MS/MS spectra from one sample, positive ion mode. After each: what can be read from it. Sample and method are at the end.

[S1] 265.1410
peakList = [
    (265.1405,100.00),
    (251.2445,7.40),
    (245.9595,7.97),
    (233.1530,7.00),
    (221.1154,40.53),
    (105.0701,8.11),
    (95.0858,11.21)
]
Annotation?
Ion formula probably C13H22NaO4+. Observed at 4.3 min.
Assigned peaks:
- 265.1405 = C13H22NaO4+ precursor
- 221.1154 = C11H18NaO3+
- 105.0701 = C8H9+
- 95.0858 = C7H11+

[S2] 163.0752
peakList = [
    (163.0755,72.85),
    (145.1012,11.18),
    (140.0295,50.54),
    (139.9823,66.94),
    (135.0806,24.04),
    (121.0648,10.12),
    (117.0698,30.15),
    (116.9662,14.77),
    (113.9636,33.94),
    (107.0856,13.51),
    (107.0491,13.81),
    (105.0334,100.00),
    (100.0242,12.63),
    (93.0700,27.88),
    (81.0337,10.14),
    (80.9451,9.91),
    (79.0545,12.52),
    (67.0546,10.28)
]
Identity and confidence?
C10H11O2+; most likely C10H10O2 as [M+H]+. No structure assigned. This scan alone may not settle the call. Observed at 4.3 min.
Assigned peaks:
- 163.0755 = C10H11O2+ precursor
- 135.0806 = C9H11O+
- 121.0648 = C8H9O+
- 117.0698 = C9H9+
- 107.0856 = C8H11+
- 107.0491 = C7H7O+
- 105.0334 = C7H5O+
- 93.0700 = C7H9+
- 81.0337 = C5H5O+
- 79.0545 = C6H7+
- 67.0546 = C5H7+

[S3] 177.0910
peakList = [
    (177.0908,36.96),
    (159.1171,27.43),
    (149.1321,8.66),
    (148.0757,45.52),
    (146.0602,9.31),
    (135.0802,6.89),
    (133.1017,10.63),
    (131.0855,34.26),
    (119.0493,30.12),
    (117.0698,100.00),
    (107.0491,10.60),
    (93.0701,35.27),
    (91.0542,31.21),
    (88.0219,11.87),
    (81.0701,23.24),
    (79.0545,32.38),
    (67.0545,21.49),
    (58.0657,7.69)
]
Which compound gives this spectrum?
C11H13O2+; most likely C11H12O2 as [M+H]+. No structure assigned. Observed at 4.3 min.
Assigned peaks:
- 177.0908 = C11H13O2+ precursor
- 135.0802 = C9H11O+
- 133.1017 = C10H13+
- 131.0855 = C10H11+
- 119.0493 = C8H7O+
- 117.0698 = C9H9+
- 107.0491 = C7H7O+
- 93.0701 = C7H9+
- 91.0542 = C7H7+
- 81.0701 = C6H9+
- 79.0545 = C6H7+
- 67.0545 = C5H7+
Ranked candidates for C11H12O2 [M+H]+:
- Allyl phenylacetate, C=CCOC(=O)Cc1ccccc1 0.27
- C=C1C(=COC(C)=O)C2C=CC1C2 0.03
- 2-methylcyclodeca-2,6,8-triene-1,4-dione, CC1=CC(=O)CC=CC=CCC1=O 0.03
- other 0.67

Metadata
Organism or sample type: Mus musculus
MS platform: Q Exactive
Preparation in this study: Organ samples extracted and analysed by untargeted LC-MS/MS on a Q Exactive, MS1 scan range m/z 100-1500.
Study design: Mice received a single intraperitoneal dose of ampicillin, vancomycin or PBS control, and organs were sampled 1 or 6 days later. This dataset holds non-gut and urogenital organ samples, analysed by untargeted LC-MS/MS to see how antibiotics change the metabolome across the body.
Material: heart
Sex: female
Study: ABX 3D Mouse Plates 22-28
Keywords: 3DMouse
Repository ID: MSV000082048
